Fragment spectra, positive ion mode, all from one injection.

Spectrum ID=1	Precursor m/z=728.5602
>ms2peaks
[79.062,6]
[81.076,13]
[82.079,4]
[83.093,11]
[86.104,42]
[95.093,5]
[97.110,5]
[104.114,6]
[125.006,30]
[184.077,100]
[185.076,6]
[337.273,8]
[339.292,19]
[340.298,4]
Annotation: Best ion formula, uncertain: C41H79NO7P+. Likely class: Glycerophospholipids. (p = 0.75). RT = 5.0 min.
Fragment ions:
m/z 184.077 C12H10NO+
m/z 337.273 C21H37O3+
m/z 339.292 C21H39O3+

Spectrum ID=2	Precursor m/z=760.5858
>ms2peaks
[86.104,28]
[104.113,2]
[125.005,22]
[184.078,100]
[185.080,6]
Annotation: Ion C42H83NO8P+, likely [M+H]+ of C42H82NO8P; structure open. Likely class: Glycerophospholipids. This scan alone may not settle the call. (p = 0.87). RT = 4.7 min.
Fragment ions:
m/z 184.078 C12H10NO+

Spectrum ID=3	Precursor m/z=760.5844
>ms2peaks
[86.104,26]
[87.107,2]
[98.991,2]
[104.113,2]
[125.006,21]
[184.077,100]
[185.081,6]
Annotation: Ion C42H83NO8P+, likely [M+H]+ of C42H82NO8P; structure open. Likely class: Glycerophospholipids. This scan alone may not settle the call. (p = 0.90). RT = 4.8 min.
Fragment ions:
m/z 184.077 C12H10NO+

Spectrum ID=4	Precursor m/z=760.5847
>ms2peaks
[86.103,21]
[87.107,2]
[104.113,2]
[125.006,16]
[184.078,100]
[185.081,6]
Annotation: Ion C42H83NO8P+, likely [M+H]+ of C42H82NO8P; structure open. Likely class: Glycerophospholipids. This scan alone may not settle the call. (p = 0.87). RT = 4.4 min.
Fragment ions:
m/z 184.078 C12H10NO+

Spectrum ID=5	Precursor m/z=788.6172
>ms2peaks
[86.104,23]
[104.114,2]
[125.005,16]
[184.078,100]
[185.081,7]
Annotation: Ion C44H87NO8P+, likely [M+H]+ of C44H86NO8P; structure open. Likely class: Glycerophospholipids. This scan alone may not settle the call. (p = 0.88). RT = 4.9 min.
Fragment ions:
m/z 184.078 C12H10NO+

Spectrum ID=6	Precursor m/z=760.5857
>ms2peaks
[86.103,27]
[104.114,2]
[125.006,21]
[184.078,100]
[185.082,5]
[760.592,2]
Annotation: Ion C42H83NO8P+, likely [M+H]+ of C42H82NO8P; structure open. Likely class: Glycerophospholipids. This scan alone may not settle the call. (p = 0.90). RT = 4.5 min.
Fragment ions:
m/z 184.078 C12H10NO+
m/z 760.592 C42H83NO8P+ (precursor)

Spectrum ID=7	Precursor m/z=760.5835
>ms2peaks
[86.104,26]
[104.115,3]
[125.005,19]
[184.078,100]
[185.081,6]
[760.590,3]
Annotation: Ion C42H83NO8P+, likely [M+H]+ of C42H82NO8P; structure open. Likely class: Glycerophospholipids. This scan alone may not settle the call. (p = 0.88). RT = 4.4 min.
Fragment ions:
m/z 184.078 C12H10NO+
m/z 760.590 C42H83NO8P+ (precursor)

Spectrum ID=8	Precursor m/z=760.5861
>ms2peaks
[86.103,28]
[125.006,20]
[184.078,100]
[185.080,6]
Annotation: Ion C42H83NO8P+, likely [M+H]+ of C42H82NO8P; structure open. Likely class: Glycerophospholipids. This scan alone may not settle the call. (p = 0.89). RT = 4.8 min.
Fragment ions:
m/z 184.078 C12H10NO+

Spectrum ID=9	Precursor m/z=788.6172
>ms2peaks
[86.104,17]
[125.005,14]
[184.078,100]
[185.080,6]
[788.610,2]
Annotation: Ion C44H87NO8P+, likely [M+H]+ of C44H86NO8P; structure open. Likely class: Glycerophospholipids. This scan alone may not settle the call. (p = 0.92). RT = 4.9 min.
Fragment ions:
m/z 184.078 C12H10NO+

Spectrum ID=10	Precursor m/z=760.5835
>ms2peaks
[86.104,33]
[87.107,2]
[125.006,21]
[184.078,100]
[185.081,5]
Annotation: Ion C42H83NO8P+, likely [M+H]+ of C42H82NO8P; structure open. Likely class: Glycerophospholipids. This scan alone may not settle the call. (p = 0.90). RT = 4.8 min.
Fragment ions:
m/z 184.078 C12H10NO+

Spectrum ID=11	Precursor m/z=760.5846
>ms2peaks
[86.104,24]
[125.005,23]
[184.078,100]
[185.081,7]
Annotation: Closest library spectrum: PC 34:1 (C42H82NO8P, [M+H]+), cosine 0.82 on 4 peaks; too weak to name it. RT = 4.7 min

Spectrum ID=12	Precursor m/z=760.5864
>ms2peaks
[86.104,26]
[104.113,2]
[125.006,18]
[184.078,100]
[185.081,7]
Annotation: Ion C42H83NO8P+, likely [M+H]+ of C42H82NO8P; structure open. Likely class: Glycerophospholipids. This scan alone may not settle the call. (p = 0.90). RT = 4.6 min.
Fragment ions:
m/z 184.078 C12H10NO+

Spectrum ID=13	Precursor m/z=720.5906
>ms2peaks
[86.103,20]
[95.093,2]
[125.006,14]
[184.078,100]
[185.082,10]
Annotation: Likely the lipid PC O-32:0 (C40H82NO7P, [M+H]+). (p = 0.88). RT = 4.9 min.
Fragment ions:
m/z 184.078 C12H10NO+

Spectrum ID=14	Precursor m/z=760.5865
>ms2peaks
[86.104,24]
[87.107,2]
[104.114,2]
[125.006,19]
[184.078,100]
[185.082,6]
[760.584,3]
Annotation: Ion C42H83NO8P+, likely [M+H]+ of C42H82NO8P; structure open. Likely class: Glycerophospholipids. (p = 0.92). RT = 4.8 min.
Fragment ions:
m/z 184.078 C12H10NO+
m/z 760.584 C42H83NO8P+ (precursor)

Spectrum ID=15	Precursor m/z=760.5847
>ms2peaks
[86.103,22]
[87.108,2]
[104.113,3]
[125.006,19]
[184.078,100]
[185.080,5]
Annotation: Ion C42H83NO8P+, likely [M+H]+ of C42H82NO8P; structure open. Likely class: Glycerophospholipids. This scan alone may not settle the call. (p = 0.87). RT = 4.9 min.
Fragment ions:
m/z 184.078 C12H10NO+

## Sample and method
Acquired on: impact
Study design: Mouse ears were infected intradermally with Leishmania major or left uninfected, and tissue from the lesion center and the surrounding edge was collected 8 weeks later. The study asks how infection changes host tissue metabolite profiles, mainly glycerophosphocholines.
Method: organic extract, LC-MS positive
Run type: blank
Data set: Leishmania major ear infection Apr 2017
Keywords: cutaneous leishmaniasis, ear
